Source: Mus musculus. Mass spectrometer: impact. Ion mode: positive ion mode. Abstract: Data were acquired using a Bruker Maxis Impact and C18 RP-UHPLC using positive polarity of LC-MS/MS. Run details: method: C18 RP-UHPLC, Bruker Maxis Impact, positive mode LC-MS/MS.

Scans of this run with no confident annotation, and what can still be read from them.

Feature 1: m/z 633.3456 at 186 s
strong (>30%): 147.0725 183.1447 211.1390 [C6H19N4O4+] 260.1546 357.2045 [C17H29N2O6+]
medium (5-30%): 70.0642 [C4H8N+] 130.0463 136.0718 [C3H10N3O3+] 184.1484 212.1421 249.1540 [C9H21N4O4+] 277.1475 358.2075
weak (<5%): 86.0934 374.1987
Interpretation: Ion formula probably C27H49N6O11+. The call may need more than this one scan. Confidence 0.62.

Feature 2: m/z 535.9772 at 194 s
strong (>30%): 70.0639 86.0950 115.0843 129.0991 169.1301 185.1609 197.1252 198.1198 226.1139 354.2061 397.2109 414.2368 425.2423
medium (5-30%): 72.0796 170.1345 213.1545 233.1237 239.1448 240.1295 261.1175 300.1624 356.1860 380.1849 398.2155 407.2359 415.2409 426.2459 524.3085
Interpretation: By mass alone: 72.0796 C4H10N+, 70.0639 C4H8N+. Possible markers: 70.0639 (proline immonium).

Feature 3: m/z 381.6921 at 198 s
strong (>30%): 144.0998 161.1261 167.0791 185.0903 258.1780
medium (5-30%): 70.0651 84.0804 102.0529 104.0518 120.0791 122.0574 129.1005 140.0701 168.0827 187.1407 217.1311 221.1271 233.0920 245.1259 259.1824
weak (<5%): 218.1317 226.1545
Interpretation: By mass alone: 84.0804 C5H10N+, 70.0651 C4H8N+. Possible markers: 70.0651 (proline immonium).

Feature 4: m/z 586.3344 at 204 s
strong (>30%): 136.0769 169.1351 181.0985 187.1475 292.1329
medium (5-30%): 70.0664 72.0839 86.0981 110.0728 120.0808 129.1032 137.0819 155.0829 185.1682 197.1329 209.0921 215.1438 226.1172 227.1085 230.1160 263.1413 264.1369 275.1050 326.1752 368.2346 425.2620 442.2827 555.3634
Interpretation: By mass alone: 169.1351 C9H17N2O+, 136.0769 C8H10NO+, 70.0664 C4H8N+. Possible markers: 136.0769 (tyrosine immonium).

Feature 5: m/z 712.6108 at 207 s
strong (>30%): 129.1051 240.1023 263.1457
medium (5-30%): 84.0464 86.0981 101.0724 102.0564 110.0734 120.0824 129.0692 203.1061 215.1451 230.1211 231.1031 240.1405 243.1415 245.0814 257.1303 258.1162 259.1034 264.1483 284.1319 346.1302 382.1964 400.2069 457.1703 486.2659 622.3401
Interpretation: By mass alone: 102.0564 C4H8NO2+, 101.0724 C4H9N2O+.

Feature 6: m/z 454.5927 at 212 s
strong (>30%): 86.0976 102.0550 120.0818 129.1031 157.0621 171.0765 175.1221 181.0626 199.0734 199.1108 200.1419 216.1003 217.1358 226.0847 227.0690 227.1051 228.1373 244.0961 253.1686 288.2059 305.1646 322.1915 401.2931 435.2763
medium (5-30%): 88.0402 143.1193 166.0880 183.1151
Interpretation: By mass alone: 143.1193 C7H15N2O+, 102.0550 C4H8NO2+, 88.0402 C3H6NO2+, 86.0976 C5H12N+. Possible markers: 86.0976 (leucine or isoleucine immonium).

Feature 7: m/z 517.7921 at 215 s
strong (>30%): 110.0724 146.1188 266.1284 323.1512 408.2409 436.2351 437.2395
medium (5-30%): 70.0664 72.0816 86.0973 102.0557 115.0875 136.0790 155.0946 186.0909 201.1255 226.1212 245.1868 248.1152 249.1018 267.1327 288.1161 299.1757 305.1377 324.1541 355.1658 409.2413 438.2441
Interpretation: By mass alone: 146.1188 C7H16NO2+, 115.0875 C5H11N2O+, 102.0557 C4H8NO2+, 86.0973 C5H12N+, 72.0816 C4H10N+, 70.0664 C4H8N+. Possible markers: 86.0973 (leucine or isoleucine immonium).

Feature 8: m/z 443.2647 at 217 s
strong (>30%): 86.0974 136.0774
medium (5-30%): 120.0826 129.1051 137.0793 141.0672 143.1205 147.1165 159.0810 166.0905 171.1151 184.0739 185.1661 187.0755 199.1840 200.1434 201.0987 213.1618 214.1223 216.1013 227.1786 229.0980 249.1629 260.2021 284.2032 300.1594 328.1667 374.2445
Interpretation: By mass alone: 86.0974 C5H12N+.

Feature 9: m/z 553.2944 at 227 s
strong (>30%): 120.0815 217.1345 [C13H17N2O+] 219.1513 [C13H19N2O+]
medium (5-30%): 70.0649 [C4H8N+] 110.0712 [C5H8N3+] 121.0840 129.1021 136.0752 [C8H10NO+] 141.1038 [C7H13N2O+] 169.0977 186.1246 199.1113 227.1047 228.1048 230.1158 245.1302 247.1470 258.1468 264.1251 276.1556 311.1767 326.1759 327.1735 333.1932 345.1846 467.2611 467.7619 473.2435
Interpretation: Ion formula probably C23H42N6NaO8+. The call may need more than this one scan. Confidence 0.58.

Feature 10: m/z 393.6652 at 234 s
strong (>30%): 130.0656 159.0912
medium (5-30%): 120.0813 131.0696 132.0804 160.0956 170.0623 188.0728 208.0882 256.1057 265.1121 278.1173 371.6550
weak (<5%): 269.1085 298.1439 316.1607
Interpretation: By mass alone: 130.0656 C9H8N+. Possible markers: 130.0656 (indole methylene).

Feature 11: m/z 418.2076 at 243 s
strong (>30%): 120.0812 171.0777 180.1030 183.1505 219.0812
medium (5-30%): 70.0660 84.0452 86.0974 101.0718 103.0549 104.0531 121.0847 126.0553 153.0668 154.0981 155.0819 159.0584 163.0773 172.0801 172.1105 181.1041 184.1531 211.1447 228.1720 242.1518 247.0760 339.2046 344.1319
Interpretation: By mass alone: 103.0549 C8H7+, 101.0718 C4H9N2O+, 86.0974 C5H12N+, 84.0452 C4H6NO+, 70.0660 C4H8N+.

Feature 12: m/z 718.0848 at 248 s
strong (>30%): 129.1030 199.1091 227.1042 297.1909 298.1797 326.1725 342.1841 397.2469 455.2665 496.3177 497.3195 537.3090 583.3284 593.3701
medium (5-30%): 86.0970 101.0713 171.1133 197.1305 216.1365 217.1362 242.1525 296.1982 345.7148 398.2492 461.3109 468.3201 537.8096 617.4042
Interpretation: By mass alone: 101.0713 C4H9N2O+, 86.0970 C5H12N+. Possible markers: 86.0970 (leucine or isoleucine immonium).

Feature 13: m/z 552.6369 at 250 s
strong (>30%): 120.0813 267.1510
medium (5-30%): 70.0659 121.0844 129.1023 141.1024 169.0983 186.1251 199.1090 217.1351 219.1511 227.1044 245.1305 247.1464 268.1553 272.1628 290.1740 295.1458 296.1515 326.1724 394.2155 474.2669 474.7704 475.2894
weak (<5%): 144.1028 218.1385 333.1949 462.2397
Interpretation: By mass alone: 70.0659 C4H8N+.

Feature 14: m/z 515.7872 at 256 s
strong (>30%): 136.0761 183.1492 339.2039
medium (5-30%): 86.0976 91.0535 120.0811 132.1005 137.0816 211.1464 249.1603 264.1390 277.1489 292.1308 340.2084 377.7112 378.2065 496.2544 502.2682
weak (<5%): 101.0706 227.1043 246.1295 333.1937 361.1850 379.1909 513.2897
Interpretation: By mass alone: 86.0976 C5H12N+.

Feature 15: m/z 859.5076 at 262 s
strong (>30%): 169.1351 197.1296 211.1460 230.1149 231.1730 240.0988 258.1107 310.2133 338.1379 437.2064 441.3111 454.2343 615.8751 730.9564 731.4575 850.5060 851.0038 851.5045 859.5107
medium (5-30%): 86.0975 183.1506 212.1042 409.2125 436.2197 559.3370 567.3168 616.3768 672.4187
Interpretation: By mass alone: 169.1351 C9H17N2O+, 86.0975 C5H12N+. Possible markers: 86.0975 (leucine or isoleucine immonium).

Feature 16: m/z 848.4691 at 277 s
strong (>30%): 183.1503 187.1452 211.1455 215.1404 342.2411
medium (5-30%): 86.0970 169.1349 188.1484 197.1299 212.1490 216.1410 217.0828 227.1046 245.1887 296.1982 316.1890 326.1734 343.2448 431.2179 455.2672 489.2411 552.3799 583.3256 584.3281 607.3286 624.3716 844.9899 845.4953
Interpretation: By mass alone: 169.1349 C9H17N2O+, 86.0970 C5H12N+.

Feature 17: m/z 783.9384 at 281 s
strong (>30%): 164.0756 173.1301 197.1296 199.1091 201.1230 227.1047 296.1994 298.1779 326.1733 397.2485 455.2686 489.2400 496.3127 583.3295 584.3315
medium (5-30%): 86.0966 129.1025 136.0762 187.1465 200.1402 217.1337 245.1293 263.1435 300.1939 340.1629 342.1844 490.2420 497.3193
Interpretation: By mass alone: 86.0966 C5H12N+. Possible markers: 86.0966 (leucine or isoleucine immonium).

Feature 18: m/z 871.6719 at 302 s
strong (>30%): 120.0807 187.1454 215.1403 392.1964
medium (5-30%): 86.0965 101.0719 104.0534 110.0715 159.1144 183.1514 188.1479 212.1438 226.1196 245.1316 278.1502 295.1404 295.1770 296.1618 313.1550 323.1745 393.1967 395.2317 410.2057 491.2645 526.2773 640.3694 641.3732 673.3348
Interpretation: By mass alone: 101.0719 C4H9N2O+, 86.0965 C5H12N+.

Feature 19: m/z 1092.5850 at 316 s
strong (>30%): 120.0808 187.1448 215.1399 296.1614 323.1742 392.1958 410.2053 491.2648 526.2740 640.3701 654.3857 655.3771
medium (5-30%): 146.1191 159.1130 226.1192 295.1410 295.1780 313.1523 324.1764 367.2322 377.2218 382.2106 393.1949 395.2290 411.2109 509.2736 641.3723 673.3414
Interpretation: By mass alone: 146.1191 C7H16NO2+.
